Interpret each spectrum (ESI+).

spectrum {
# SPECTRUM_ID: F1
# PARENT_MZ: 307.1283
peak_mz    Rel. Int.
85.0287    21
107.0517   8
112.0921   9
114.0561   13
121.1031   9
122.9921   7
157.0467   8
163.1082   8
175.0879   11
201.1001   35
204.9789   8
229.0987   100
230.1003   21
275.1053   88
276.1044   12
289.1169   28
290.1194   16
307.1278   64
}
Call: Tentative composition C15H19N2O5+. This scan alone may not settle the call. Eluted at 4.3 min.

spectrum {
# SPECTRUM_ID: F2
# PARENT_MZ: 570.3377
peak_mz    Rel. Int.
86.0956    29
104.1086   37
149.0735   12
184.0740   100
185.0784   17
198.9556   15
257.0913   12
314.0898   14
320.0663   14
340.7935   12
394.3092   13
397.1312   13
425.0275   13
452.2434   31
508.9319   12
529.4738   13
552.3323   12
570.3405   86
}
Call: Tentative composition C26H53NO10P+. This scan alone may not settle the call. Eluted at 4.3 min.

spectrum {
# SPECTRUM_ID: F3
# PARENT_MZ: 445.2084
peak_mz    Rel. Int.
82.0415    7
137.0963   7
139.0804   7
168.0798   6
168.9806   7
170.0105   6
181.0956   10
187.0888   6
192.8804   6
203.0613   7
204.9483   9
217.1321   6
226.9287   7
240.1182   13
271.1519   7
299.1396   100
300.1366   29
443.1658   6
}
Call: Tentative composition C22H29N4O6+. This scan alone may not settle the call. Eluted at 4.4 min.

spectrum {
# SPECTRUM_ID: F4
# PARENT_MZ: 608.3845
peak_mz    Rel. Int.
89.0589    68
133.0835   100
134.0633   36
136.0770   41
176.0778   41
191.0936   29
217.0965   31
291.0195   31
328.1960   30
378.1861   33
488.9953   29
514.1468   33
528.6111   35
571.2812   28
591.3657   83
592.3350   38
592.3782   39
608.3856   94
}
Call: Composition C26H58NO14+; not identified further. This scan alone may not settle the call. Much of the strong signal is not assigned to this ion. Eluted at 3.4 min.

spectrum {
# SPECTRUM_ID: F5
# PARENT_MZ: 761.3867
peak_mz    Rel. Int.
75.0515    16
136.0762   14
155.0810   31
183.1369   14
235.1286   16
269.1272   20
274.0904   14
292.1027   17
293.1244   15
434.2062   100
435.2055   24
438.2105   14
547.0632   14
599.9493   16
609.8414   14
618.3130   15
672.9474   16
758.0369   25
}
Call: Tentative composition C38H54N6NaO9+. This scan alone may not settle the call. Eluted at 3.7 min.
Peaks: 435.2055 C15H32N4NaO9+; 434.2062 C25H28N3O4+; 269.1272 C16H17N2O2+; 183.1369 C11H19O2+; 155.0810 C7H11N2O2+; 136.0762 C8H10NO+

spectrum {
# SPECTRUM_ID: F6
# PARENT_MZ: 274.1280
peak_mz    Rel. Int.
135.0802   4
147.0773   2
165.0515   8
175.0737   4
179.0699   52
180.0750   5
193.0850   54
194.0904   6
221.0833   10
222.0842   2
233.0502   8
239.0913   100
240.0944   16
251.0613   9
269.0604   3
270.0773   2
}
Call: Tentative composition C12H20NO6+. This ion alone may not settle the call. Eluted at 3.3 min.
Peaks: 239.0913 C12H15O5+ (loss of H2O + NH3); 193.0850 C11H13O3+ (loss of CH7NO3); 179.0699 C10H11O3+ (loss of C2H9NO3)

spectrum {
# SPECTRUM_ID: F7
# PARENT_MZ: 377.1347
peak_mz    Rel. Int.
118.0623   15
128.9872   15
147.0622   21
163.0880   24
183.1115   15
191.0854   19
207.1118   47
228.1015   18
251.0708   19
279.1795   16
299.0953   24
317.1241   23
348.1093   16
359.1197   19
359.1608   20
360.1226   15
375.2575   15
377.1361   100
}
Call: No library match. Formula: undetermined. Eluted at 4.1 min.

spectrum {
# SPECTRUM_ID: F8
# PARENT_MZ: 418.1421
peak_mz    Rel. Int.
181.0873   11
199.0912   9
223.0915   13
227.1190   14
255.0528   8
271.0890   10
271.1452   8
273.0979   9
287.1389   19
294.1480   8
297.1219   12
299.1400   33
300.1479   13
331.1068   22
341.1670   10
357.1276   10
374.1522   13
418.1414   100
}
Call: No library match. Formula: undetermined. Neutral losses: CO2 to 374.1522. Eluted at 4.4 min.

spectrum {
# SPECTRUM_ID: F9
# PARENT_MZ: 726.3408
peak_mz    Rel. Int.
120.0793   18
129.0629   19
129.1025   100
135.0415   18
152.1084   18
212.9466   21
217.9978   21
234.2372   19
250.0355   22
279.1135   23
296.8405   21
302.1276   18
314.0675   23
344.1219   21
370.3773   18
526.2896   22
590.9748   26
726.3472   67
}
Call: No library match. Formula: undetermined. Eluted at 3.5 min.

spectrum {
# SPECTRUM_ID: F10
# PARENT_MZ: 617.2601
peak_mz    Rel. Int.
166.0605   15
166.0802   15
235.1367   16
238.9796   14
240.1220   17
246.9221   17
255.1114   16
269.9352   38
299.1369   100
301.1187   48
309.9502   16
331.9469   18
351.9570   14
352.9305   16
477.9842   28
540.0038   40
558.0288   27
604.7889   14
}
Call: Tentative composition C33H37N4O8+. Much of the strong signal is not assigned to this ion. Eluted at 4.2 min.

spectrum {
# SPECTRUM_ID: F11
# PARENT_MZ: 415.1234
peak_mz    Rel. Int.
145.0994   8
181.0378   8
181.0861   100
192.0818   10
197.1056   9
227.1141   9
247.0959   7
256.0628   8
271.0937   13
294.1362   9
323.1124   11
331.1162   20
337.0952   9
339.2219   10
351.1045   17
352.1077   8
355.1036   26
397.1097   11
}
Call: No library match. Formula: undetermined. Eluted at 4.3 min.

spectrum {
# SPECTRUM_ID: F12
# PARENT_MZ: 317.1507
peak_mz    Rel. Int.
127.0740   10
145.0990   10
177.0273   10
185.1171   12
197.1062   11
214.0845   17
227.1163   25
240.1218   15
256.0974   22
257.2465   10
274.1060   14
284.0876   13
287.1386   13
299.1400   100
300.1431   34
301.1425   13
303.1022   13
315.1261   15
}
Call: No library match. Formula: undetermined. Neutral losses: H2O to 299.1400, CH2O to 287.1386. Eluted at 4.1 min.

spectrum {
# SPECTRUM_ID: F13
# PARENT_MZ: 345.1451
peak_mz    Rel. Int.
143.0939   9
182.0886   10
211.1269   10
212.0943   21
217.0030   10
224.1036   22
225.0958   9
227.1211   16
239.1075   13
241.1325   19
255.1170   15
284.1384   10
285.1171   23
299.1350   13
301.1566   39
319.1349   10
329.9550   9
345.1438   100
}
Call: Tentative composition C18H21N2O5+. This scan alone may not settle the call. Eluted at 4.0 min.

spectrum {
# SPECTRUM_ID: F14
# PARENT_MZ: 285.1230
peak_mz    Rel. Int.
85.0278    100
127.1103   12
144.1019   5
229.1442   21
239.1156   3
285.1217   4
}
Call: Ion C16H17N2O3+, likely [M+H]+ of C16H16N2O3; structure open. Eluted at 4.4 min.
Peaks: 285.1217 C16H17N2O3+ (precursor); 85.0278 C4H5O2+

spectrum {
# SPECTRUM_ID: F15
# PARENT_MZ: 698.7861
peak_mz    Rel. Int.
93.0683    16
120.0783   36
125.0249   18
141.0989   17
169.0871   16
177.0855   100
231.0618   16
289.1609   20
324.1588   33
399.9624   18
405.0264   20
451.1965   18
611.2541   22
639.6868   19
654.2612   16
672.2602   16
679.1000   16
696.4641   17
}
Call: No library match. Formula: undetermined. Eluted at 3.8 min.

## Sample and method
Species: Homo sapiens
Mass spectrometer: maXis 4G
Preparation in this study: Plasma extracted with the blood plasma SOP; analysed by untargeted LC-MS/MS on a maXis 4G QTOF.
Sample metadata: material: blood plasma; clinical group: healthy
Data set: Nobel twin study blood plasma
Accession: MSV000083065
